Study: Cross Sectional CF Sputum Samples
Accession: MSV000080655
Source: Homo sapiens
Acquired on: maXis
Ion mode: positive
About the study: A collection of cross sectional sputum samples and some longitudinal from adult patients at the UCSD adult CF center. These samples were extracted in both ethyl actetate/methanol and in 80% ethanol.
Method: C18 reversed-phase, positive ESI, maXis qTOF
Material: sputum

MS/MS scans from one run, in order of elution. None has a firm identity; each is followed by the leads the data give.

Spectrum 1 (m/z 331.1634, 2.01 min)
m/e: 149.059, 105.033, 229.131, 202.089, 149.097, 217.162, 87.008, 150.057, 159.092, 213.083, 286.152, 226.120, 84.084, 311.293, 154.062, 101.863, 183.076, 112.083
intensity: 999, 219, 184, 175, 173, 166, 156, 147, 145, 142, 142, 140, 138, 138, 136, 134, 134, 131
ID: By mass alone: 149.097 C10H13O+, 87.008 C3H3O3+.

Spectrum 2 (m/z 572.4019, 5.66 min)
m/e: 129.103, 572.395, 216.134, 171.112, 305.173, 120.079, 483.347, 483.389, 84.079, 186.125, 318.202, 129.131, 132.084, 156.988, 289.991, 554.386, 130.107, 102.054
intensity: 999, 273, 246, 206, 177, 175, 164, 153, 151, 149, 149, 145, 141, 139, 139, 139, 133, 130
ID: By mass alone: 129.103 C6H13N2O+, 102.054 C4H8NO2+.

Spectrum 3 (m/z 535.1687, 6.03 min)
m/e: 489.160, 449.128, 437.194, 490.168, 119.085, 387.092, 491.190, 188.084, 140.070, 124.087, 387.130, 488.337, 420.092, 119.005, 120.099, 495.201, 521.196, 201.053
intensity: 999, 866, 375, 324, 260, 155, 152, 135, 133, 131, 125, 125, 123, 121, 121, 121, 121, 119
ann: -, -, -, C25H26F2NO7+ (CFN lost), C9H11+, -, -, -, C7H10NO2+, -, -, -, -, C3HF2N2O+, -, -, -, -
ID: Likely formula C26H25F3N2O7 ([M+H]+, ion C26H26F3N2O7+). Likely class: Indoles and derivatives.
Possible structures for C26H25F3N2O7 [M+H]+ (probability): CC(C)(C(=O)O)c1cc2cc(NC(=O)C3(c4ccc5c(c4)OC(F)(F)O5)CC3)c(F)cc2n1CC(O)CO: 0.38; none of these: 0.62
